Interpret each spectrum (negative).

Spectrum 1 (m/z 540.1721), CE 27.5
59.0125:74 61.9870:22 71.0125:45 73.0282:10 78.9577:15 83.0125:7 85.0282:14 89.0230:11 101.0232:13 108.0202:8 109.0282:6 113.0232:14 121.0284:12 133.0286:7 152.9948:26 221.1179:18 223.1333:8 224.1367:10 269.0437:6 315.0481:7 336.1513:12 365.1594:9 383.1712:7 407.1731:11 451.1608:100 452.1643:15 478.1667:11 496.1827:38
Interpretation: Mass differences fit CO2 to 496.1827. Fragments with one fitting formula: 108.0202 C4H2N3O-. No confident formula. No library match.

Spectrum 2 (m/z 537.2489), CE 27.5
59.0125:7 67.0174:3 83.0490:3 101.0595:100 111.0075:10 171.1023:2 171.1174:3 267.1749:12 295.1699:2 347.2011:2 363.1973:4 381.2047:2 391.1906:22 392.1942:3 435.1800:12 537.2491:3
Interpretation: Ion C31H37O8-, likely [M-H]- of C31H38O8; structure open.

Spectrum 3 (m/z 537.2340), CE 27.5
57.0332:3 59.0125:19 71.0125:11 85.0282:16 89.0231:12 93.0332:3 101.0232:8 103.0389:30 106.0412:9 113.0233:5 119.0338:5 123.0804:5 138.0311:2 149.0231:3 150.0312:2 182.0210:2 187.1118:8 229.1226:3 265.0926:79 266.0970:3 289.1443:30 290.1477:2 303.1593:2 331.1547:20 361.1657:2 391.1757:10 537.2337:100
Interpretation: Mass differences fit C6H10O4 to 391.1757. Fragments with one fitting formula: 106.0412 C5H4N3-. No confident formula. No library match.

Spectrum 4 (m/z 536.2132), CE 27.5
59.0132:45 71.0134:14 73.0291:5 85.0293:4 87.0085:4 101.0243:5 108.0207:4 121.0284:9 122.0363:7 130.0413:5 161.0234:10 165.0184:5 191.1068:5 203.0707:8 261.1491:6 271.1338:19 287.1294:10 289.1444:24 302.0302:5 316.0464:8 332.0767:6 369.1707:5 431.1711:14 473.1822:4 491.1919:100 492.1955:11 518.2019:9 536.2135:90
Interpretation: Mass differences fit CH3NO to 491.1919. Fragments with one fitting formula: 122.0363 C5H4N3O-, 101.0243 C4H5O3-. No confident formula. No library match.

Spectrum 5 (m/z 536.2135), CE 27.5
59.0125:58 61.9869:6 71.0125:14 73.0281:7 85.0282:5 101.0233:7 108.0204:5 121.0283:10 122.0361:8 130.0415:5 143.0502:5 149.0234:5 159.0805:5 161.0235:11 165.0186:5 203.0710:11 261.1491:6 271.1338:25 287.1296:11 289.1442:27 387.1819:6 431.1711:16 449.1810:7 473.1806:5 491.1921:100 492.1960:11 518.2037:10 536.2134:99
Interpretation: Mass differences fit H2O to 518.2037, CH3NO to 491.1921. Fragments with one fitting formula: 130.0415 C7H4N3-, 122.0361 C5H4N3O-. No confident formula. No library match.

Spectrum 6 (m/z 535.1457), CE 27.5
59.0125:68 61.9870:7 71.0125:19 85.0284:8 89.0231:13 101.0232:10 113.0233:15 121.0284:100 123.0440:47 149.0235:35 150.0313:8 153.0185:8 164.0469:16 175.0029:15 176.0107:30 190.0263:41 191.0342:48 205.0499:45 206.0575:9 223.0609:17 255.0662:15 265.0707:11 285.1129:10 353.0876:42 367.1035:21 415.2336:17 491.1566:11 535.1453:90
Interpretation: Mass differences fit CO2 to 491.1566. Fragments with one fitting formula: 150.0313 C6H4N3O2-. No confident formula. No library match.

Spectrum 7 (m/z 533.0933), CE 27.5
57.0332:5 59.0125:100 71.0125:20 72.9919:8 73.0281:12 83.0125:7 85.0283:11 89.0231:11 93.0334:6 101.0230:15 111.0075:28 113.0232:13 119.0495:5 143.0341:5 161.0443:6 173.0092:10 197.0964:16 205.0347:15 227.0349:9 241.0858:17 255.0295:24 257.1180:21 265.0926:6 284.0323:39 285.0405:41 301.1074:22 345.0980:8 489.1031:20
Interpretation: The ion is C24H21O14-.

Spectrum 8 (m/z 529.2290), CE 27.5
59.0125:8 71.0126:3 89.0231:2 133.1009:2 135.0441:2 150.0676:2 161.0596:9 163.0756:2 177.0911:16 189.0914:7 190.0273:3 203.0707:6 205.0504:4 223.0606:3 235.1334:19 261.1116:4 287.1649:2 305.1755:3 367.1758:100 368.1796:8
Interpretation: Ion C25H37O12-, likely [M-H]- of C25H38O12; structure open.
Possible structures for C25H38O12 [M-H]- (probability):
- 0.10 COC(=O)Cc1cc(O)cc(CC(O)C2(C)CCC(C(C)(C)O)O2)c1OC1OC(CO)C(O)C(O)C1O
- 0.90 not listed
Peak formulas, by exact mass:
- 367.1758 = C19H27O7-
- 235.1334 = C14H19O3-
- 205.0504 = C11H9O4-
- 203.0707 = C12H11O3-

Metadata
Species named by the depositors: Citrus trifoliata
MS platform: Q Exactive
Project: Reference metabolome of Citrus trifoliata, several tissues, redundant spectra removed
